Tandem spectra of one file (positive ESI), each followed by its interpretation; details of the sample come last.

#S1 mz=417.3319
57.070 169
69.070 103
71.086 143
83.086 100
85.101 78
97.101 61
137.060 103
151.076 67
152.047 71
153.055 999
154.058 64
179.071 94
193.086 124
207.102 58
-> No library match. Formula: undetermined. Small ions: 153.055 C8H9O3+, 151.076 C9H11O2+, 137.060 C8H9O2+, 97.101 C7H13+, 85.101 C6H13+, 83.086 C6H11+, 71.086 C5H11+, 69.070 C5H9+, 57.070 C4H9+. Observed at 8.0 min.

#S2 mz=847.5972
57.034 69 "C3H5O+"
57.070 74 "C4H9+"
59.050 833 "C3H7O+"
73.029 170 "C3H5O2+"
87.044 216 "C4H7O2+"
89.060 999
101.060 170 "C5H9O2+"
101.096 47 "C6H13O+"
103.076 229 "C5H11O2+"
117.091 48 "C6H13O2+"
133.086 331
147.102 130 "C7H15O3+"
177.113 53
191.128 54 "C9H19O4+"
-> Best ion formula, uncertain: C46H85N2NaO8P+. This ion alone may not settle the call. (p = 0.58). Observed at 8.1 min.

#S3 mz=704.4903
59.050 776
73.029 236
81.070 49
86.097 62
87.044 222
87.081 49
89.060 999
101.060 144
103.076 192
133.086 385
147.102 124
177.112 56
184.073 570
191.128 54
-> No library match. Formula: undetermined. Small ions: 147.102 C7H15O3+, 133.086 C6H13O3+, 103.076 C5H11O2+, 101.060 C5H9O2+, 89.060 C4H9O2+, 87.044 C4H7O2+, 86.097 C5H12N+, 73.029 C3H5O2+, 59.050 C3H7O+. Often a marker: 133.086 (polyethylene glycol unit), 89.060 (polyethylene glycol unit); isomers are possible. Observed at 8.3 min.

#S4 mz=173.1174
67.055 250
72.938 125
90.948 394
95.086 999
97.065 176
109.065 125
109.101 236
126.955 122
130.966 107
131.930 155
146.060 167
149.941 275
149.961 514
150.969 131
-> Ion C9H17O3+, likely [M+H]+ of C9H16O3; structure open. Some main peaks are unassigned, so the spectrum may be mixed. Observed at 9.4 min.

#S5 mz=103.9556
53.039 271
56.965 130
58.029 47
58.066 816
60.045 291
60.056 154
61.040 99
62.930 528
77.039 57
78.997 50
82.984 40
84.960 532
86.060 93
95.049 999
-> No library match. Formula: undetermined. Observed at 9.8 min.

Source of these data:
Species: Mus musculus
MS platform: Q Exactive
Material: feces
Method: C18 positive mode DDA Q Exactive
Study: Maternal Infant Mouse Antibiotics
Keywords: antibiotics, milk
